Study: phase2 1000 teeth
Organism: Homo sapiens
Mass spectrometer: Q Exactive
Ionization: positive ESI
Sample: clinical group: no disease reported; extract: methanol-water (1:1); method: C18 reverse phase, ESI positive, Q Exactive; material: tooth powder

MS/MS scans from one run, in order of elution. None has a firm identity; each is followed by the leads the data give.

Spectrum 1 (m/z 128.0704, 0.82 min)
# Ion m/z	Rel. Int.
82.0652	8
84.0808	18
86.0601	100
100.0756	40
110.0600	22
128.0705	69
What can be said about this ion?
The ion is C6H10NO2+. A better scan would help confirm this. Estimated probability 0.98.
Peaks:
  82.0652 = C5H8N+
  84.0808 = C5H10N+
  86.0601 = C4H8NO+
  100.0756 = C5H10NO+
  110.0600 = C6H8NO+
  128.0705 = C6H10NO2+ (precursor)
Ranked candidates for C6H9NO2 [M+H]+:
  N-Ethylsuccinimide, CCN1C(=O)CCC1=O (0.36)
  none of these (0.64)

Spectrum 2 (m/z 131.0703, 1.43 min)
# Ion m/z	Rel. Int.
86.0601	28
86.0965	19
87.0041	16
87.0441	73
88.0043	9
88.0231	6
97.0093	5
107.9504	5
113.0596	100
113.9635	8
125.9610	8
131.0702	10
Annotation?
Precursor loses H2O to 113.0596. Small ions: 87.0441 C4H7O2+, 86.0601 C4H8NO+.

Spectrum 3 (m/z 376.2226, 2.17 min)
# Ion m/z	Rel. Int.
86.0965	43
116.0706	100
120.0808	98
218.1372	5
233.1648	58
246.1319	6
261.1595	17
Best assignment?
Tentatively Leu-Phe-Pro, CC(C)CC(N)C(=O)NC(Cc1ccccc1)C(=O)N1CCCC1C(=O)O or a related isomer (C20H29N3O4, [M+H]+). Likely class: Carboxylic acids and derivatives. Estimated probability 0.52.
Peaks:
  86.0965 = C5H12N+
  116.0706 = C5H10NO2+
  120.0808 = C8H10N+
  233.1648 = C14H21N2O+
  261.1595 = C15H21N2O2+
Ranked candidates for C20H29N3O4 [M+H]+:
  Leu-Phe-Pro, CC(C)CC(N)C(=O)NC(Cc1ccccc1)C(=O)N1CCCC1C(=O)O (0.25)
  Ile-Phe-Pro, CCC(C)C(N)C(=O)NC(Cc1ccccc1)C(=O)N1CCCC1C(=O)O (0.09)
  Phe-Leu-Pro, CC(C)CC(NC(=O)C(N)Cc1ccccc1)C(=O)N1CCCC1C(=O)O (0.04)
  Phe-Ile-Pro, CCC(C)C(NC(=O)C(N)Cc1ccccc1)C(=O)N1CCCC1C(=O)O (0.04)
  none of these (0.58)

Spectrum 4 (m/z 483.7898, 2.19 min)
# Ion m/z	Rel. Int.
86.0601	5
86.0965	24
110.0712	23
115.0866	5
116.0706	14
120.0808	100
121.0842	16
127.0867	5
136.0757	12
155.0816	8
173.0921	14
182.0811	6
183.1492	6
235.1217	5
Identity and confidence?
Small ions: 120.0808 C8H10N+, 116.0706 C5H10NO2+, 86.0965 C5H12N+, 86.0601 C4H8NO+. Commonly read as 120.0808 (phenylalanine immonium), 86.0965 (leucine or isoleucine immonium), though other structures fit.

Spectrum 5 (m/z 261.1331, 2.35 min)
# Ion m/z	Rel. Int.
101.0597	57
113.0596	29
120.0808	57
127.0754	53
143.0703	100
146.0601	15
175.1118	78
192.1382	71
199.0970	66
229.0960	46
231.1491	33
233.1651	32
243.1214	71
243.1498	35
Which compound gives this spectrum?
Small ions: 143.0703 C7H11O3+, 120.0808 C8H10N+. Commonly read as 120.0808 (phenylalanine immonium), though other structures fit.

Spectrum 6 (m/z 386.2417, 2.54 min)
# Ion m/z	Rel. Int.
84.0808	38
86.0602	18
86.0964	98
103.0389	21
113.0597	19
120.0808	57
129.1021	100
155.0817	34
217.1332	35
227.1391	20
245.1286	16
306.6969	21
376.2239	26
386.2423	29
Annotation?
Small ions: 120.0808 C8H10N+, 103.0389 C4H7O3+, 86.0964 C5H12N+, 86.0602 C4H8NO+, 84.0808 C5H10N+. Commonly read as 120.0808 (phenylalanine immonium), 86.0964 (leucine or isoleucine immonium), 84.0808 (lysine or pipecolate immonium), though other structures fit.

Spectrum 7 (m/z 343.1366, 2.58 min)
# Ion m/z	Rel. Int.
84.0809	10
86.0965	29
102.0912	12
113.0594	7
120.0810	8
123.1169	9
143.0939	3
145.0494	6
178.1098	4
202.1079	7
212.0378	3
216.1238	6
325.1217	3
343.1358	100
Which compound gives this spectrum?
Small ions: 123.1169 C9H15+, 120.0810 C8H10N+, 86.0965 C5H12N+, 84.0809 C5H10N+. Commonly read as 120.0810 (phenylalanine immonium), 86.0965 (leucine or isoleucine immonium), 84.0809 (lysine or pipecolate immonium), though other structures fit.

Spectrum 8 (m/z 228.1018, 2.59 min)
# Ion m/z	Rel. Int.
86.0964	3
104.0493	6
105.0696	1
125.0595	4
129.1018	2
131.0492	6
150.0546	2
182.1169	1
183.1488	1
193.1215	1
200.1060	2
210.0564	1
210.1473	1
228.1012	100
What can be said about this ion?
Tentative composition C14H14NO2+. Estimated probability 0.80.
Peaks:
  104.0493 = C7H6N+
  105.0696 = C8H9+
  125.0595 = C7H9O2+
  131.0492 = C9H7O+
  150.0546 = C8H8NO2+
  200.1060 = C13H14NO+
  228.1012 = C14H14NO2+ (precursor)

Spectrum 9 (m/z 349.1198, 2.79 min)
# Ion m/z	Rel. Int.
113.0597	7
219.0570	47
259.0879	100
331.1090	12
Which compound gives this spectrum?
Precursor loses H2O to 331.1090. Tentative formulas, best first: C17H21N2O4S+ (96% of fragment height).

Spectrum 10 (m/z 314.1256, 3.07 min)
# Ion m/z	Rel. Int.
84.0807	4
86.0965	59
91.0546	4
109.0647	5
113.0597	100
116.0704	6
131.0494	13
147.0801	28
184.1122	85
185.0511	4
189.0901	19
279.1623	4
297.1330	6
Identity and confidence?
Small ions: 116.0704 C5H10NO2+, 86.0965 C5H12N+. Commonly read as 86.0965 (leucine or isoleucine immonium), though other structures fit.

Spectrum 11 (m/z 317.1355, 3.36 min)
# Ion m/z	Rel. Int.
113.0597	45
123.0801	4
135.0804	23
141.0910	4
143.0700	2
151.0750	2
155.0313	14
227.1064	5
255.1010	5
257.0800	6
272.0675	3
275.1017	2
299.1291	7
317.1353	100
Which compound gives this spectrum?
Tentative composition C16H22NaO5+. Estimated probability 0.60.
Peaks:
  113.0597 = C6H9O2+
  123.0801 = C8H11O+
  135.0804 = C9H11O+
  141.0910 = C8H13O2+
  143.0700 = C7H11O3+
  151.0750 = C9H11O2+
  155.0313 = C5H8NaO4+
  227.1064 = C15H15O2+
  317.1353 = C16H22NaO5+ (precursor)

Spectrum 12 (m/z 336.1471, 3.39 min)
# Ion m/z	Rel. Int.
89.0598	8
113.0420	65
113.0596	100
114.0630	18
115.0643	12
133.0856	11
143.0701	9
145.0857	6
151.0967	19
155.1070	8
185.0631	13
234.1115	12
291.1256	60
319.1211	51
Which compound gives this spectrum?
Ion C14H26NO6S+, likely [M+NH4]+ of C14H22O6S; structure open. Estimated probability 0.75.
Peaks:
  89.0598 = C4H9O2+
  113.0420 = C6H9S+
  113.0596 = C6H9O2+
  133.0856 = C6H13O3+
  143.0701 = C7H11O3+
  145.0857 = C7H13O3+
  151.0967 = C6H15O4+
  155.1070 = C9H15O2+
  185.0631 = C9H13O2S+
  234.1115 = C13H16NO3+
  291.1256 = C13H23O5S+
  319.1211 = C14H23O6S+

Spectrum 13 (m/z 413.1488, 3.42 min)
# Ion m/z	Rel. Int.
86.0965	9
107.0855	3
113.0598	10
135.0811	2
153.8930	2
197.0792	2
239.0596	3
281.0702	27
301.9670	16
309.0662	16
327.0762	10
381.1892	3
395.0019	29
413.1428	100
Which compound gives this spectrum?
Small ions: 135.0811 C9H11O+, 113.0598 C6H9O2+, 107.0855 C8H11+, 86.0965 C5H12N+. Commonly read as 86.0965 (leucine or isoleucine immonium), though other structures fit.

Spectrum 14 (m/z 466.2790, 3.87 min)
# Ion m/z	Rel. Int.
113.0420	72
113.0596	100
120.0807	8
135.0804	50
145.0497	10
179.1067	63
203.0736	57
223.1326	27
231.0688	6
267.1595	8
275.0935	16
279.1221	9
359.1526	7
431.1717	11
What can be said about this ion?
Tentative composition C25H40NO7+. Estimated probability 0.58.
Peaks:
  113.0596 = C6H9O2+
  120.0807 = C8H10N+
  135.0804 = C9H11O+
  145.0497 = C6H9O4+
  179.1067 = C11H15O2+
  203.0736 = C15H9N+•
  223.1326 = C13H19O3+
  267.1595 = C15H23O4+
  279.1221 = C15H19O5+

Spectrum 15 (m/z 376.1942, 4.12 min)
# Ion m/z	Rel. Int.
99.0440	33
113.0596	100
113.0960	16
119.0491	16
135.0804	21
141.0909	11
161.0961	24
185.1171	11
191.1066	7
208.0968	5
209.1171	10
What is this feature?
Tentative formulas, best first: C21H30NO3S+ (98% of fragment height); C17H30NO8+ (96% of fragment height). Top candidate: [M+H]+ of C21H29NO3S. If C21H30NO3S+: assigned ions: 209.1171 C12H17O3+, 208.0968 C11H14NO3+, 191.1066 C12H15O2+, 185.1171 C10H17O3+, 161.0961 C11H13O+, 141.0909 C8H13O2+, 135.0804 C9H11O+, 119.0491 C8H7O+, 113.0960 C7H13O+, 113.0596 C6H9O2+, 99.0440 C5H7O2+.

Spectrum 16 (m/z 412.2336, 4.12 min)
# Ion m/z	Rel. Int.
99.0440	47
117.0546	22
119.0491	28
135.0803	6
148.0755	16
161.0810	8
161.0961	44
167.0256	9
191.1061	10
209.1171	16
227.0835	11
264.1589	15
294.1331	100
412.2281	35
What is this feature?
Tentative composition C21H34NO7+. Estimated probability 0.66.
Peaks:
  99.0440 = C5H7O2+
  117.0546 = C5H9O3+
  119.0491 = C8H7O+
  135.0803 = C9H11O+
  148.0755 = C9H10NO+
  161.0810 = C7H13O4+
  161.0961 = C11H13O+
  191.1061 = C12H15O2+
  209.1171 = C12H17O3+
  264.1589 = C15H22NO3+
  294.1331 = C15H20NO5+
  412.2281 = C21H34NO7+ (precursor)

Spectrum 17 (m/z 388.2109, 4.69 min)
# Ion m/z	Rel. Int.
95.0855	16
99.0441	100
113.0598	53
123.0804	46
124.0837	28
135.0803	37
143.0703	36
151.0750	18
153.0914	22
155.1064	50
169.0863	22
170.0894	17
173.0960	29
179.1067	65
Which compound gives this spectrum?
Tentative composition C22H30NO5+. Estimated probability 0.65.
Peaks:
  95.0855 = C7H11+
  99.0441 = C5H7O2+
  113.0598 = C6H9O2+
  123.0804 = C8H11O+
  135.0803 = C9H11O+
  143.0703 = C7H11O3+
  151.0750 = C9H11O2+
  153.0914 = C9H13O2+
  155.1064 = C9H15O2+
  169.0863 = C9H13O3+
  173.0960 = C12H13O+
  179.1067 = C11H15O2+

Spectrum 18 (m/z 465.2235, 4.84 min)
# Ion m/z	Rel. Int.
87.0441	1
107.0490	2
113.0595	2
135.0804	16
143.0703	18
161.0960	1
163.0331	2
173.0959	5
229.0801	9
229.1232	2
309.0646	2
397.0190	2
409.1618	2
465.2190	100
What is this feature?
Small ions: 87.0441 C4H7O2+. Tentative formulas, best first: C23H33N2O8+ (80% of fragment height).

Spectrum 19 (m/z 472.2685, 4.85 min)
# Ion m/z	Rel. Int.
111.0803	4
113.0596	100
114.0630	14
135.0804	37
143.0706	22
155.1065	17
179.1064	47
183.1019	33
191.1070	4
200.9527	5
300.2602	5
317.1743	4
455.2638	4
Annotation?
Tentatively C=C(C)OCOCCOc1ccc(C(C)(C)c2ccc(OCCOC(=O)C(=C)C)cc2)cc1 or a related isomer (C27H34O6, [M+NH4]+). Likely class: Benzene and substituted derivatives. Estimated probability 0.51.
Peaks:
  111.0803 = C7H11O+
  113.0596 = C6H9O2+
  135.0804 = C9H11O+
  143.0706 = C7H11O3+
  155.1065 = C9H15O2+
  179.1064 = C11H15O2+
  183.1019 = C10H15O3+
  191.1070 = C12H15O2+
  317.1743 = C19H25O4+

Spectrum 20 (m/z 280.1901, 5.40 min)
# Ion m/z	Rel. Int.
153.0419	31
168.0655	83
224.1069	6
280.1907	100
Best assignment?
Ion C16H26NO3+, likely [M+H]+ of C16H25NO3; structure open. Estimated probability 0.82.
Peaks:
  153.0419 = C7H7NO3+•
  168.0655 = C8H10NO3+
  280.1907 = C16H26NO3+ (precursor)
Ranked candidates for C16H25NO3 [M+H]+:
  octyl 3-amino-4-methoxybenzoate, CCCCCCCCOC(=O)c1ccc(OC)c(N)c1 (0.12)
  octan-2-yl 3-amino-4-methoxybenzoate, CCCCCCC(C)OC(=O)c1ccc(OC)c(N)c1 (0.07)
  2-ethylhexyl 3-amino-4-methoxybenzoate, CCCCC(CC)COC(=O)c1ccc(OC)c(N)c1 (0.04)
  none of these (0.77)

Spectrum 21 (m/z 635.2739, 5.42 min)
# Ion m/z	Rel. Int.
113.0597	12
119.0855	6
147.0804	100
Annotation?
Small ions: 119.0855 C9H11+. Tentative formulas, best first: C34H45NaO8P+ (100% of fragment height).

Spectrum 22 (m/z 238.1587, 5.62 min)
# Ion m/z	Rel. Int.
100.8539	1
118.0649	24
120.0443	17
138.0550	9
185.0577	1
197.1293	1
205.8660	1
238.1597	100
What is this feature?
Tentative composition C17H20N+.

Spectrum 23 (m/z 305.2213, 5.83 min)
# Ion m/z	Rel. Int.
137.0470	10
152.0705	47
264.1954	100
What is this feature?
Tentative composition C18H29N2O2+. This ion alone may not settle the call. Estimated probability 0.86.
Peaks:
  152.0705 = C8H10NO2+
  264.1954 = C16H26NO2+

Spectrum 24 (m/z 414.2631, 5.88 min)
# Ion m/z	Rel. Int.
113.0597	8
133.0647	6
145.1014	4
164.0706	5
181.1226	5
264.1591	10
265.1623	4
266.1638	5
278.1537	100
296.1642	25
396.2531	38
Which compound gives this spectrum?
Ion C25H36NO4+, likely [M+H]+ of C25H35NO4; structure open.

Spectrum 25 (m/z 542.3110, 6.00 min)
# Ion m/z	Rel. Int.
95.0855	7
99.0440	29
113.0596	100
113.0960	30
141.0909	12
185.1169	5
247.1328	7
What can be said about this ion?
Ion C31H44NO7+, likely [M+NH4]+ of C31H40O7; structure open. Likely class: Benzene and substituted derivatives. Estimated probability 0.80.
Peaks:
  95.0855 = C7H11+
  99.0440 = C5H7O2+
  113.0596 = C6H9O2+
  113.0960 = C7H13O+
  141.0909 = C8H13O2+
  185.1169 = C10H17O3+
  247.1328 = C15H19O3+

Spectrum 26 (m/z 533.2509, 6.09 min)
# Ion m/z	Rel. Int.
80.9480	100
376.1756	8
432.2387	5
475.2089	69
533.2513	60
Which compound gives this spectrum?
The ion is C30H38NaO7+. This ion alone may not settle the call.

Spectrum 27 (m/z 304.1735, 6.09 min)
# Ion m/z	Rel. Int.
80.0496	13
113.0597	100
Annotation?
The ion is C14H26NO6+. Likely class: Carboxylic acids and derivatives. Estimated probability 0.98.
Peaks:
  80.0496 = C5H6N+
  113.0597 = C6H9O2+
Ranked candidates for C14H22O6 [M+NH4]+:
  C=C(C)C(=O)OCCOCCOCCOC(=O)C(=C)C (0.30)
  none of these (0.70)

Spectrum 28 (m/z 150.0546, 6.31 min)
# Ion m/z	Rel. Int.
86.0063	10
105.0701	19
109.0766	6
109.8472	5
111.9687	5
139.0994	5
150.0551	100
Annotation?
Tentative composition C8H8NO2+.

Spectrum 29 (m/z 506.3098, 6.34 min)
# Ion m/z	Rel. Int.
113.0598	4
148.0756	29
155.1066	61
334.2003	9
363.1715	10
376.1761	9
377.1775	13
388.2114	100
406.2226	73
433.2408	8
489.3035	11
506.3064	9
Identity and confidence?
Tentative composition C28H44NO7+. Estimated probability 0.64.
Peaks:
  113.0598 = C6H9O2+
  148.0756 = C9H10NO+
  155.1066 = C9H15O2+
  334.2003 = C19H28NO4+
  376.1761 = C20H26NO6+
  388.2114 = C22H30NO5+
  406.2226 = C22H32NO6+
  506.3064 = C28H44NO7+ (precursor)
